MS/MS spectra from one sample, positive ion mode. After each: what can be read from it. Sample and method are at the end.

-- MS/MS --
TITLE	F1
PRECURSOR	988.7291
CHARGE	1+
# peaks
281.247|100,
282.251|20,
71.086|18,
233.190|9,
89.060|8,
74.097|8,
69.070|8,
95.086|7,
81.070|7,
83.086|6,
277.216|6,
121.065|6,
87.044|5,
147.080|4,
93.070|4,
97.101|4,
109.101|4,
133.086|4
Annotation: Small ions: 121.065 C8H9O+, 95.086 C7H11+, 89.060 C4H9O2+, 87.044 C4H7O2+, 83.086 C6H11+, 81.070 C6H9+. tR 11.5 min.

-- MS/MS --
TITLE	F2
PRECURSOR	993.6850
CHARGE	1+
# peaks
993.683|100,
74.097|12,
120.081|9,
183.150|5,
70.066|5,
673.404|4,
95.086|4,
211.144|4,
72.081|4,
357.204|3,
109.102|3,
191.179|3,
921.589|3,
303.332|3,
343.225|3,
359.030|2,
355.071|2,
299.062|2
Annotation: Small ions: 120.081 C8H10N+, 109.102 C8H13+, 95.086 C7H11+, 74.097 C4H12N+. tR 11.5 min.

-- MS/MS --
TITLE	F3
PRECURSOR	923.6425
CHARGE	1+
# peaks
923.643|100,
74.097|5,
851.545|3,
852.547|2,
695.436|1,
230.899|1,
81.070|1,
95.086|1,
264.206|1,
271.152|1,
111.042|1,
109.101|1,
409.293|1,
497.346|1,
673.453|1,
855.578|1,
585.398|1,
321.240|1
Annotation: Small ions: 109.101 C8H13+, 95.086 C7H11+, 81.070 C6H9+. tR 11.5 min.

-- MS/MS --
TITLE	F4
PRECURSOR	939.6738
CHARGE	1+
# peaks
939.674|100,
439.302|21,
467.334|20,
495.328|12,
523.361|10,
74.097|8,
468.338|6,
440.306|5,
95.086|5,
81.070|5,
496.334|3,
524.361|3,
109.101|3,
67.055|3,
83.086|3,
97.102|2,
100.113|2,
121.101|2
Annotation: Small ions: 109.101 C8H13+, 100.113 C6H14N+, 97.102 C7H13+, 95.086 C7H11+, 83.086 C6H11+, 81.070 C6H9+. tR 11.5 min.

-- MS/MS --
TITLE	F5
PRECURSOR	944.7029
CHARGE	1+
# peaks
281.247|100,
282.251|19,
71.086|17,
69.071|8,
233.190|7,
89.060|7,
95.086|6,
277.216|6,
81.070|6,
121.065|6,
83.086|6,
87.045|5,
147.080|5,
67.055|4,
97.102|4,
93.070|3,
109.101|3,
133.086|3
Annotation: Small ions: 121.065 C8H9O+, 95.086 C7H11+, 89.060 C4H9O2+, 87.045 C4H7O2+, 83.086 C6H11+, 81.070 C6H9+. tR 11.5 min.

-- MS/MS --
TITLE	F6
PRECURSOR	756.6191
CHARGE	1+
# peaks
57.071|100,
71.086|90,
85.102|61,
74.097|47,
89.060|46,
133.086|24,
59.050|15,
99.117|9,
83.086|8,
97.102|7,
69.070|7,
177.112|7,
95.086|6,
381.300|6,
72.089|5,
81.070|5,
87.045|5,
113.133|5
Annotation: Best ion formula, uncertain: C40H86NO11+. This scan alone may not settle the call. Confidence 0.83. tR 11.5 min.
Annotated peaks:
57.071 C4H9+
59.050 C3H7O+
69.070 C5H9+
71.086 C5H11+
81.070 C6H9+
83.086 C6H11+
85.102 C6H13+
87.045 C4H7O2+
95.086 C7H11+
97.102 C7H13+
99.117 C7H15+
113.133 C8H17+
381.300 C23H41O4+

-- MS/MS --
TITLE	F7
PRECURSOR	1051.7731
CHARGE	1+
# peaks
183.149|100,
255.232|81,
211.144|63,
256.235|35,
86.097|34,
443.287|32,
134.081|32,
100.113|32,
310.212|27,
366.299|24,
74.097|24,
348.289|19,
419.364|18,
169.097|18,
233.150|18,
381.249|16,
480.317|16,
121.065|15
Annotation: Small ions: 169.097 C8H13N2O2+, 134.081 C5H12NO3+, 121.065 C8H9O+, 100.113 C6H14N+, 86.097 C5H12N+. tR 11.5 min.

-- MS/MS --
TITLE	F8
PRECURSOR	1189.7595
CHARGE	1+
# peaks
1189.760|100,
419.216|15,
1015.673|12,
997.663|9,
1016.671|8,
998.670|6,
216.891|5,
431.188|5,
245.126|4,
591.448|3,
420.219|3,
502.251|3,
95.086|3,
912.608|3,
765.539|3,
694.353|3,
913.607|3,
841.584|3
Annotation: Small ions: 95.086 C7H11+. tR 11.5 min.

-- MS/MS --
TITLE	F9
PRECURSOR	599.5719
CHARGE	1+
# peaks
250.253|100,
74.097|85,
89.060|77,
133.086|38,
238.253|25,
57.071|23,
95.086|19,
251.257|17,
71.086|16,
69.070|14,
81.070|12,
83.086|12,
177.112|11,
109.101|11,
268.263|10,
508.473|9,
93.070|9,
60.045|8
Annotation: Likely the lipid Cer 36:1;O3 (C36H71NO4, [M+NH4]+). Confidence 0.79. tR 11.5 min.
Annotated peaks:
57.071 C4H9+
60.045 C2H6NO+
69.070 C5H9+
71.086 C5H11+
74.097 C4H12N+
81.070 C6H9+
83.086 C6H11+
93.070 C7H9+
95.086 C7H11+
109.101 C8H13+
238.253 C16H32N+
250.253 C17H32N+
268.263 C17H34NO+

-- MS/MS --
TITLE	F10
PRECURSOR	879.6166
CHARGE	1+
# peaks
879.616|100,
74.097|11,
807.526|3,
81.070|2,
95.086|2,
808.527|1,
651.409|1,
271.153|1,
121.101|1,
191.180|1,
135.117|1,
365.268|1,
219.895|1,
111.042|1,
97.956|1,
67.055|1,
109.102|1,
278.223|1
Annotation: Best ion formula, uncertain: C48H88NaO12+. This scan alone may not settle the call. tR 11.5 min.

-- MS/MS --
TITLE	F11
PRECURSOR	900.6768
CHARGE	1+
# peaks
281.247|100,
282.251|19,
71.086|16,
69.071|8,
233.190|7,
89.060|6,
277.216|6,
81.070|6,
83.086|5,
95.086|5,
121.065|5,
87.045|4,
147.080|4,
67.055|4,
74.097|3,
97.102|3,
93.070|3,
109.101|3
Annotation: Small ions: 121.065 C8H9O+, 95.086 C7H11+, 89.060 C4H9O2+, 83.086 C6H11+, 81.070 C6H9+. tR 11.6 min.

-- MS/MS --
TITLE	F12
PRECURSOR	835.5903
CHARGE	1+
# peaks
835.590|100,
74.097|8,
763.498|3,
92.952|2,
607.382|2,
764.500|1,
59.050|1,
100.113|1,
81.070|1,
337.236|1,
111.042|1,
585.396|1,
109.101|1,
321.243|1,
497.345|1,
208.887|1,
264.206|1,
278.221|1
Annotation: Small ions: 109.101 C8H13+, 100.113 C6H14N+, 81.070 C6H9+. tR 11.6 min.

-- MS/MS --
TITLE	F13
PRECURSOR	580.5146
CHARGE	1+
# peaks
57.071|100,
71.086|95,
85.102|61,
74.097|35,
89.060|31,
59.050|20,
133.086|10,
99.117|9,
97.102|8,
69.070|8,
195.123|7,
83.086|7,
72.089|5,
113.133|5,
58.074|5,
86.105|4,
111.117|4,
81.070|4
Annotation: Best ion formula, uncertain: C32H70NO7+. This scan alone may not settle the call. Confidence 0.83. tR 11.6 min.
Annotated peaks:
57.071 C4H9+
59.050 C3H7O+
69.070 C5H9+
71.086 C5H11+
83.086 C6H11+
85.102 C6H13+
97.102 C7H13+
99.117 C7H15+
113.133 C8H17+
195.123 C8H19O5+

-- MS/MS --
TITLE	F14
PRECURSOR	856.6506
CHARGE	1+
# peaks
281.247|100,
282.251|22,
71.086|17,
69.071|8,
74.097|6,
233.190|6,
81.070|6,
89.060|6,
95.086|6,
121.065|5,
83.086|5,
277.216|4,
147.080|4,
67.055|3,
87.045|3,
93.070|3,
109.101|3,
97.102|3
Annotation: Small ions: 121.065 C8H9O+, 95.086 C7H11+, 89.060 C4H9O2+, 83.086 C6H11+, 81.070 C6H9+. tR 11.6 min.

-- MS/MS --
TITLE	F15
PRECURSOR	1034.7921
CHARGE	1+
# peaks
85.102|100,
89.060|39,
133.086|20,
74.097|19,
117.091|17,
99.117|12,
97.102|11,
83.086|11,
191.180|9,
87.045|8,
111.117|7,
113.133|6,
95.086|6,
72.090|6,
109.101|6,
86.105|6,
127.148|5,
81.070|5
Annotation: Small ions: 117.091 C6H13O2+, 111.117 C8H15+, 109.101 C8H13+, 99.117 C7H15+, 97.102 C7H13+, 95.086 C7H11+, 89.060 C4H9O2+, 87.045 C4H7O2+, 85.102 C6H13+, 83.086 C6H11+. tR 11.6 min.

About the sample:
Source given for the study: environmental samples
Acquired on: Q Exactive HF
Preparation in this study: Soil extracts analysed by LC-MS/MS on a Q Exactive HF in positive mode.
Sample: material: forest soil; method: positive mode LC-MS/MS, Q Exactive HF; setting: forest
Title: Tuebingen Forest Soil Meta-Metabolome
Tags: Soil, Meta-Metabolome
